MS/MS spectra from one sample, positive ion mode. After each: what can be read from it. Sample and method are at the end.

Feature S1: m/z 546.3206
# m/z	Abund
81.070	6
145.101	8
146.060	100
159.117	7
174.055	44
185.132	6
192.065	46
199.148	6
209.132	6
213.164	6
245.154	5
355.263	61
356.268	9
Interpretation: Best ion formula, uncertain: C34H44NO5+. Another ion of the same compound would help confirm this. Estimated probability 0.69. It comes off at 5.9 min.
Fragment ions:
  81.070: C6H9+
  145.101: C11H13+
  146.060: C9H8NO+
  159.117: C12H15+
  174.055: C10H8NO2+
  185.132: C14H17+
  192.065: C10H10NO3+
  199.148: C15H19+
  209.132: C16H17+
  213.164: C16H21+
  245.154: C16H21O2+
  355.263: C24H35O2+ (loss of C10H9NO3)

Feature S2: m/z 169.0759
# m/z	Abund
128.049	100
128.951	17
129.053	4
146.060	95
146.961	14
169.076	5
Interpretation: Likely calcium adduct ion: CaC5H13N4+. Estimated probability 0.74. It comes off at 5.9 min.

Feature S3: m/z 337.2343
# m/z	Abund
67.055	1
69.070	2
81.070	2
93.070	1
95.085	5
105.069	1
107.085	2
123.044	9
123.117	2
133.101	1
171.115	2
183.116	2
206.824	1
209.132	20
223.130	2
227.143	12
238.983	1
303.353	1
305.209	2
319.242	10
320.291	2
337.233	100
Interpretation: Best ion formula, uncertain: C18H34NaO4+. A better scan would help confirm this. It comes off at 5.9 min.

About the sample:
Organism: Homo sapiens
Mass spectrometer: Q Exactive
Study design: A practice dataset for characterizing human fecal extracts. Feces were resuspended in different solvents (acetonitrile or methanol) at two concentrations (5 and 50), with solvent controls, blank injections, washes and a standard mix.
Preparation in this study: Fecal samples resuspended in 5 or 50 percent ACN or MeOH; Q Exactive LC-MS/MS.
Material: feces
Extract: 50% methanol
Dataset: Fecal characterization test dataset
MassIVE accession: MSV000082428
